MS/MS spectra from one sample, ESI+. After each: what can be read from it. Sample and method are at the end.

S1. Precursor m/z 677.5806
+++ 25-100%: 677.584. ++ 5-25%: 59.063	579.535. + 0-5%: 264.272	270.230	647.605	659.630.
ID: Tentative composition C41H77N2O5+. This ion alone may not settle the call. It comes off at 543 s.

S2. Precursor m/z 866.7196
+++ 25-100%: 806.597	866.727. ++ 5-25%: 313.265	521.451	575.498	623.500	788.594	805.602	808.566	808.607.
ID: Composition C55H96NO6+; not identified further. It comes off at 595 s.

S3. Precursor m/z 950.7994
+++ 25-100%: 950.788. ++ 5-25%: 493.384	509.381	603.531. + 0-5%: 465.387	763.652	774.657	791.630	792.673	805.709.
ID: Tentative composition C61H106NO6+. The selected precursor is its M+2 isotope peak. Estimated probability 0.54. It comes off at 610 s.

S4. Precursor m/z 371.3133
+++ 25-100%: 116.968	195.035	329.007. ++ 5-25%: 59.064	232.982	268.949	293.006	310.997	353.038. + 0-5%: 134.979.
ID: Tentative composition C22H43O4+. This spectrum alone may not be enough to confirm it. Much of the strong signal is not assigned to this ion. It comes off at 1086 s.

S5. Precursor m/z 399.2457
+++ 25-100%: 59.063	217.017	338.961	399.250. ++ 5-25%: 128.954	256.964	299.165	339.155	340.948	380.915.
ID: Tentative composition C18H40O7P+. Much of the strong signal is not assigned to this ion. It comes off at 1028 s.

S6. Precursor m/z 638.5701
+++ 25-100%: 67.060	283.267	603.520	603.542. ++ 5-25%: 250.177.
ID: Tentative composition C39H76NO5+. It comes off at 560 s.

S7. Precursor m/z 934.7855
+++ 25-100%: 934.792 [C60H104NO6+ precursor]. ++ 5-25%: 575.376	649.505 [C42H67NO4+•]	827.675	874.769 [C58H100NO4+ (loss of C2H4O2)]	917.755 [C60H101O6+ (loss of NH3)]. + 0-5%: 59.063	650.514 [C42H68NO4+]	650.541	899.739.
ID: Tentative composition C60H104NO6+. Estimated probability 0.80. It comes off at 656 s.

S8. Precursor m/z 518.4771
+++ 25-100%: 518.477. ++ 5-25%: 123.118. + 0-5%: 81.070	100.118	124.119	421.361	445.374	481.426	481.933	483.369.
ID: Small ions: 123.118 C9H15+, 81.070 C6H9+. It comes off at 535 s.

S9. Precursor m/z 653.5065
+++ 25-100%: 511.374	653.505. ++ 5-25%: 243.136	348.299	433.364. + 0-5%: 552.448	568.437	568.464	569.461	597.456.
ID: Formula candidates: C37H69N2O7+, score 0.14. It comes off at 540 s.

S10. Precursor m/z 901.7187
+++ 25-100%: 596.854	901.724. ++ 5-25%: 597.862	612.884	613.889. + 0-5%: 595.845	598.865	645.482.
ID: Composition C57H98NaO6+; not identified further. This ion alone may not settle the call. It comes off at 622 s.

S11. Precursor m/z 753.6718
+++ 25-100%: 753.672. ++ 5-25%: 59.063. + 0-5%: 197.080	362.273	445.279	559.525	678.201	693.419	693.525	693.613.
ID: Tentative composition C45H89N2O6+. This ion alone may not settle the call. It comes off at 573 s.

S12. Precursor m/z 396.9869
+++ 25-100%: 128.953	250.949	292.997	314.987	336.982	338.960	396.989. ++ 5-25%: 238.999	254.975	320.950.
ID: Likely inorganic or metal-containing ion. Estimated probability 0.80. It comes off at 810 s.

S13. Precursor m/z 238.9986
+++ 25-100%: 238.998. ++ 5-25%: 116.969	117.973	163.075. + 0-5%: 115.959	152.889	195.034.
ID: Likely inorganic or metal-containing ion. A better scan would help confirm this. Estimated probability 0.70. It comes off at 671 s.

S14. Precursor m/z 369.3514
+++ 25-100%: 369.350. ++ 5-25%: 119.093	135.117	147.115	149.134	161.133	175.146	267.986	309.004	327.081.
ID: Tentative composition C27H45+. It comes off at 550 s.

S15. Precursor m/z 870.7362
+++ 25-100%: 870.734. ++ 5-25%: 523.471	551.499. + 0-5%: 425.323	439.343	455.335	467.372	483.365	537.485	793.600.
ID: Tentative composition C55H98NO6+. The selected precursor is its M+2 isotope peak. Estimated probability 0.54. It comes off at 590 s.

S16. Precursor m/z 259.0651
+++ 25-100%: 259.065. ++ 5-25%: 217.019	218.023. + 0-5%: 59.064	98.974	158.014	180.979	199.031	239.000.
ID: Likely iron adduct ion: FeC13H17NO+. Estimated probability 0.67. It comes off at 671 s.

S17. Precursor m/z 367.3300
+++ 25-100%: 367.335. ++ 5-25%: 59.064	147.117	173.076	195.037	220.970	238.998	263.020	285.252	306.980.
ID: Small ions: 147.117 C11H15+. It comes off at 663 s.

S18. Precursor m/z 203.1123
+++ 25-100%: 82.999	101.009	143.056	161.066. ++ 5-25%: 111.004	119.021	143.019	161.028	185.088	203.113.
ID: Mass differences fit C3H6 to 161.066. It comes off at 1081 s.

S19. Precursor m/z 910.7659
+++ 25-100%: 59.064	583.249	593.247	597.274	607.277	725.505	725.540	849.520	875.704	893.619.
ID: Tentative composition C58H102NO6+. The selected precursor is its M+2 isotope peak. It comes off at 607 s.

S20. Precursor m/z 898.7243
+++ 25-100%: 553.458 [C37H61O3+]	898.723 [C59H96NO5+ precursor]. ++ 5-25%: 385.272 [C25H37O3+]	863.682	881.698 [C59H93O5+ (loss of NH3)]. + 0-5%: 311.236 [C22H31O+]	479.423 [C34H55O+].
ID: Tentative composition C59H96NO5+. It comes off at 564 s.

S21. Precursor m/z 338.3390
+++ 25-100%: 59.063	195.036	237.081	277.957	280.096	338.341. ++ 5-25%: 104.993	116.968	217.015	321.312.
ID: Tentative composition C22H44NO+. This spectrum alone may not be enough to confirm it. Much of the strong signal is not assigned to this ion. It comes off at 924 s.

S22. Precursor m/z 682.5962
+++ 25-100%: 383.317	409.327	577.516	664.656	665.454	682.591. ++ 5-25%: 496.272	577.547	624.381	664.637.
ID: No annotation. It comes off at 538 s.

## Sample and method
Organism or sample type: Mus musculus
Run details: health: control; genotype: db/m control; method: positive ion mode; material: Retina
Dataset: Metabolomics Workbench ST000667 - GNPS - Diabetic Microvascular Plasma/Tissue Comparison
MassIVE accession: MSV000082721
